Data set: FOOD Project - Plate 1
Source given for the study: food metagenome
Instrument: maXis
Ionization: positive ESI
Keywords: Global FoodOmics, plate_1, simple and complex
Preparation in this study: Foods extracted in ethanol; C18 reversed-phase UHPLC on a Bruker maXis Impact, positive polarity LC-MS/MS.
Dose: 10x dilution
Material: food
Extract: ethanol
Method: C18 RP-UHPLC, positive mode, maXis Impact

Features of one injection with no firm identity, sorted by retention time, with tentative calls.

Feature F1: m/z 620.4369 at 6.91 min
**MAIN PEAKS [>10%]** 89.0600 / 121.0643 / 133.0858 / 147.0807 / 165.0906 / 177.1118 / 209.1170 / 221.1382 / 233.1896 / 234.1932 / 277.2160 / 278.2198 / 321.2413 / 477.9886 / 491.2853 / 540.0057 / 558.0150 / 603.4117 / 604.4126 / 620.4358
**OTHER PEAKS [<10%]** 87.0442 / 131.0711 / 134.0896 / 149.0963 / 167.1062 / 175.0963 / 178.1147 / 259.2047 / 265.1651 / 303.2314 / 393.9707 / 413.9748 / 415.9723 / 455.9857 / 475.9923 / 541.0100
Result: Tentatively CCCCCCCCc1ccc(OCCOCCOCCOCCOCCOCCOCCOCCOCCO)cc1 or a related isomer (C32H58O10, [M+NH4]+). Confidence 0.52.
Chance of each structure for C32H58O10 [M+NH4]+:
0.30 Igepal CA, CC(C)(C)CC(C)(C)c1ccc(OCCOCCOCCOCCOCCOCCOCCOCCOCCO)cc1
0.14 CCCCCCCCc1ccc(OCCOCCOCCOCCOCCOCCOCCOCCOCCO)cc1
0.56 other
Peak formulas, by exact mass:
87.0442: C4H7O2+
89.0600: C4H9O2+
121.0643: C8H9O+
133.0858: C6H13O3+
147.0807: C10H11O+
149.0963: C10H13O+
165.0906: C10H13O2+
167.1062: C10H15O2+
175.0963: C8H15O4+
177.1118: C8H17O4+
209.1170: C12H17O3+
221.1382: C10H21O5+
233.1896: C16H25O+
259.2047: C18H27O+
265.1651: C12H25O6+
277.2160: C18H29O2+
303.2314: C20H31O2+
321.2413: C20H33O3+
491.2853: C24H43O10+
603.4117: C32H59O10+
620.4358: precursor

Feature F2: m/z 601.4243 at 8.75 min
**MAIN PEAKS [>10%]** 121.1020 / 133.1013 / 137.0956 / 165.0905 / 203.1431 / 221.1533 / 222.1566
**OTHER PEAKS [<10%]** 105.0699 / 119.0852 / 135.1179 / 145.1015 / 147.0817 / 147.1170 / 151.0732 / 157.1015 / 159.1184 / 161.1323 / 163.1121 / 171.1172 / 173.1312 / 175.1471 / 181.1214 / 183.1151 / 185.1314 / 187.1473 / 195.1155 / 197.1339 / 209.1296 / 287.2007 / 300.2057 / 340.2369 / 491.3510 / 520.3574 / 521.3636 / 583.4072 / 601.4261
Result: Best ion formula, uncertain: C40H57O4+. Confidence 0.79.
Peak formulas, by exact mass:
105.0699: C8H9+
119.0852: C9H11+
121.1020: C9H13+
133.1013: C10H13+
137.0956: C9H13O+
145.1015: C11H13+
147.1170: C11H15+
157.1015: C12H13+
161.1323: C12H17+
163.1121: C11H15O+
165.0905: C10H13O2+
171.1172: C13H15+
175.1471: C13H19+
181.1214: C11H17O2+
185.1314: C14H17+
187.1473: C14H19+
203.1431: C14H19O+
221.1533: C14H21O2+
287.2007: C19H27O2+
491.3510: C33H47O3+
521.3636: C34H49O4+
601.4261: precursor

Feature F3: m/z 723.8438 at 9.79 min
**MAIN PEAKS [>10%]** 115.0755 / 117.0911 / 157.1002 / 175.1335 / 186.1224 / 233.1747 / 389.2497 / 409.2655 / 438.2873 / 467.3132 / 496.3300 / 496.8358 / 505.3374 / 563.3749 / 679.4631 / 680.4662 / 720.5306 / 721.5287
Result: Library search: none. No formula scored well. Low-mass fragments fit 117.0911 C6H13O2+, 115.0755 C6H11O2+.

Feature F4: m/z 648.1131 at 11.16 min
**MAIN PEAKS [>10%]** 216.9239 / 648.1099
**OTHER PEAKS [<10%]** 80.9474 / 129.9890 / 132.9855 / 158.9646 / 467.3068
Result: Likely inorganic or metal-containing ion. Confidence 0.65.
